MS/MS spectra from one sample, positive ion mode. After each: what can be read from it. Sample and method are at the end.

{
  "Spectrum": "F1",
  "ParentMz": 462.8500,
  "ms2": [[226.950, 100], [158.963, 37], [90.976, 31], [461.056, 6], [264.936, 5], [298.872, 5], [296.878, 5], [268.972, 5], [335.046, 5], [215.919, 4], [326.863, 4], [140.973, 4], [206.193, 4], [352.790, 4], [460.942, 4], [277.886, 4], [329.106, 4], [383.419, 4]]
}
Reads as inorganic or metal-containing ion. Eluted at 14.5 min.

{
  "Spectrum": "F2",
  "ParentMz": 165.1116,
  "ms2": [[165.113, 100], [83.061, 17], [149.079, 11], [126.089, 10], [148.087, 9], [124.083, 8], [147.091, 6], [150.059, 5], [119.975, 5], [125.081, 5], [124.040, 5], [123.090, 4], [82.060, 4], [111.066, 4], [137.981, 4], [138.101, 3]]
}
Possibly a dimer of the ion at 83.061. Neutral losses: HCN to 138.101. By mass alone: 83.061 C4H7N2+. Eluted at 14.5 min.

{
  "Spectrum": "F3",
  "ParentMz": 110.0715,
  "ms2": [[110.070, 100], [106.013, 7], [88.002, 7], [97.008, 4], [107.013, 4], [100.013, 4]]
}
Composition C5H8N3+; not identified further. A better scan would help confirm this. Eluted at 14.6 min.

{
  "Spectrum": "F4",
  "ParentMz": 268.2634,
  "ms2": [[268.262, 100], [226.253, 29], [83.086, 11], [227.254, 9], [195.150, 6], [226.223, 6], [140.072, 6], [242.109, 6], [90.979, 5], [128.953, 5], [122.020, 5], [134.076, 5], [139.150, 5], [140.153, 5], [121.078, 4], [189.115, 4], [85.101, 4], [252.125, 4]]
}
Best ion formula, uncertain: C17H34NO+. Eluted at 14.6 min.

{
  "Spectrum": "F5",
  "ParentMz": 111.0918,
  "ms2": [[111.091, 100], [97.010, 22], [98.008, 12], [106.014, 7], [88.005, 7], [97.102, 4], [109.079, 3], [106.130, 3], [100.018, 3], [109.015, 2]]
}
Best ion formula, uncertain: C6H11N2+. A better scan would help confirm this. Eluted at 14.6 min.

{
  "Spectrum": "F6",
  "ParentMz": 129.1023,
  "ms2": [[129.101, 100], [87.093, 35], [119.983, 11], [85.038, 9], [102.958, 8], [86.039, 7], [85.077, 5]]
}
Composition C6H13N2O+; not identified further. A better scan would help confirm this. Eluted at 14.6 min.

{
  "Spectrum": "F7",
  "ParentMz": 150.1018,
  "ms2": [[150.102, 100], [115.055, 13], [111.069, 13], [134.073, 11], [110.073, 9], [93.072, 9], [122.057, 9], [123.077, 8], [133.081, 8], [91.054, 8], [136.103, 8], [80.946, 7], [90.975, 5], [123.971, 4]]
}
Composition C8H12N3+; not identified further. A better scan would help confirm this. Eluted at 14.6 min.

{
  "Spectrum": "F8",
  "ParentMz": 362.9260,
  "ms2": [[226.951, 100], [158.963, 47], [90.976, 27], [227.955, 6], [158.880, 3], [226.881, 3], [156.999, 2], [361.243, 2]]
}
Reads as inorganic or metal-containing ion. Eluted at 14.6 min.

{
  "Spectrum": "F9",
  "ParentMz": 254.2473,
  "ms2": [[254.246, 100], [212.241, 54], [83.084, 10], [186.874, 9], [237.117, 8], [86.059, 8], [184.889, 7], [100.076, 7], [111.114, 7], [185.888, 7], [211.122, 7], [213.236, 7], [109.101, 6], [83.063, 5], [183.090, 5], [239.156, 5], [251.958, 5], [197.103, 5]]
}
Best ion formula, uncertain: C16H32NO+. A better scan would help confirm this. Eluted at 14.6 min.

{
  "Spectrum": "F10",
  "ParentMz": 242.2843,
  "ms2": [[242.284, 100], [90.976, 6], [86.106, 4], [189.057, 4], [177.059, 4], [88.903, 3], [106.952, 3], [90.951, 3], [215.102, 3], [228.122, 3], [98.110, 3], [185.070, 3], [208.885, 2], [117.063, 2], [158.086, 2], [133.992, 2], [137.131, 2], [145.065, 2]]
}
Best ion formula, uncertain: C16H36N+. Eluted at 14.6 min.

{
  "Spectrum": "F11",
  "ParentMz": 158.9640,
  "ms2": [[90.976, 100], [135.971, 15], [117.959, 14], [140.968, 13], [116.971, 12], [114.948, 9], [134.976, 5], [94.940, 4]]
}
Reads as inorganic or metal-containing ion. Eluted at 14.6 min.

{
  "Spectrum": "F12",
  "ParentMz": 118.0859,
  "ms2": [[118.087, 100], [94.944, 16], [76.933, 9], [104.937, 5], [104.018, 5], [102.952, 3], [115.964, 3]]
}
Composition C5H12NO2+; not identified further. A better scan would help confirm this. Eluted at 14.6 min.

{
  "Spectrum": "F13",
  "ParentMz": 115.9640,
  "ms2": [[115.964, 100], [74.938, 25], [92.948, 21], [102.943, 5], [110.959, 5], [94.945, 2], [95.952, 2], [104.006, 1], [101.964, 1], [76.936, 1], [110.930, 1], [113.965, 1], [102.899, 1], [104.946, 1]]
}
Reads as inorganic or metal-containing ion. Eluted at 14.7 min.

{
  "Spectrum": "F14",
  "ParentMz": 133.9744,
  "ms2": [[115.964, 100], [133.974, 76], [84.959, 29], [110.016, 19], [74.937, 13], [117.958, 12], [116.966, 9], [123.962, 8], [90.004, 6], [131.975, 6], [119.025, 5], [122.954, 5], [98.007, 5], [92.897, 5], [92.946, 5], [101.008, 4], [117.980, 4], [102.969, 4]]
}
Reads as inorganic or metal-containing ion. Eluted at 14.7 min.

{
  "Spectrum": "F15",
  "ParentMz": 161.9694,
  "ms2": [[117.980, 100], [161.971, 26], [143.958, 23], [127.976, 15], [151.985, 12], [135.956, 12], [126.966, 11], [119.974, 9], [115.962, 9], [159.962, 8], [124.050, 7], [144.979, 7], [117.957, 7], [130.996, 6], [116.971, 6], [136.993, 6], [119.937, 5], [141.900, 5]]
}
Reads as inorganic or metal-containing ion. A better scan would help confirm this. Eluted at 14.7 min.

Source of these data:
Organism or sample type: Citrus sinensis
Instrument: maXis 4G
Preparation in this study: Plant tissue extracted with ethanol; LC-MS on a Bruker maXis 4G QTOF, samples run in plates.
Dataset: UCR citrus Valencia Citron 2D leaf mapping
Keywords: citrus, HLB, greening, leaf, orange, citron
